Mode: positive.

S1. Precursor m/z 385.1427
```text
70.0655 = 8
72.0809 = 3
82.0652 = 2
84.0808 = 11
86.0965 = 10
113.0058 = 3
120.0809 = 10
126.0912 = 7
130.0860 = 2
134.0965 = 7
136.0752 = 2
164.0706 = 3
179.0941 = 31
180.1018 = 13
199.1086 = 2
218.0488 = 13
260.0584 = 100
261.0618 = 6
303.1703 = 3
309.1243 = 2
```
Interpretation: Small ions: 120.0809 C8H10N+, 86.0965 C5H12N+, 84.0808 C5H10N+. Candidate ion formulas, none certain: C17H25N2O6S+ (93% of fragment height); C20H22ClN4O2+ (87% of fragment height). If right, neutral C17H24N2O6S, [M+H]+. Retention 2.8 min.

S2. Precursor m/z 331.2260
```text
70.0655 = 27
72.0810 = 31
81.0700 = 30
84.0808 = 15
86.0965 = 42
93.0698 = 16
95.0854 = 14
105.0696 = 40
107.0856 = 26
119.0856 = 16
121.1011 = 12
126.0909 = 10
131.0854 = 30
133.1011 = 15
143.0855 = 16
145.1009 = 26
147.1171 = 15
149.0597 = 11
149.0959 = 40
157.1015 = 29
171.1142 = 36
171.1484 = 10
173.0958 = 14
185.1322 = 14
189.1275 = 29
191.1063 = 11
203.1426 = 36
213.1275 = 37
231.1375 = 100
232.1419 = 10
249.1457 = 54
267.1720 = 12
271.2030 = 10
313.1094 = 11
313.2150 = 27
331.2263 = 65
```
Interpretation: Mass differences fit H2O to 313.2150. Small ions: 149.0959 C10H13O+, 105.0696 C8H9+, 86.0965 C5H12N+. Retention 2.8 min.

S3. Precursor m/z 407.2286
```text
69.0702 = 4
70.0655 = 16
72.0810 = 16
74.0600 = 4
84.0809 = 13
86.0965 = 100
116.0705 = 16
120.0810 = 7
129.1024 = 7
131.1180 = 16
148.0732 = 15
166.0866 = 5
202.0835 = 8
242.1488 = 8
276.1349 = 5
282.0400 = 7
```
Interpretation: Assigned ions: 131.1180 C6H15N2O+, 86.0965 C5H12N+, 72.0810 C4H10N+, 70.0655 C4H8N+. C20H31N4O5+; most likely C20H30N4O5 as [M+H]+. No structure assigned. Retention 2.8 min.
Candidates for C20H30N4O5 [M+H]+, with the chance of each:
- 0.27 Leu-Gln-Phe, CC(C)CC(N)C(=O)NC(CCC(N)=O)C(=O)NC(Cc1ccccc1)C(=O)O
- 0.03 Ile-Gln-Phe, CCC(C)C(N)C(=O)NC(CCC(N)=O)C(=O)NC(Cc1ccccc1)C(=O)O
- 0.70 none of these

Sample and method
Organism or sample type: Rattus norvegicus
Instrument: maXis
Sample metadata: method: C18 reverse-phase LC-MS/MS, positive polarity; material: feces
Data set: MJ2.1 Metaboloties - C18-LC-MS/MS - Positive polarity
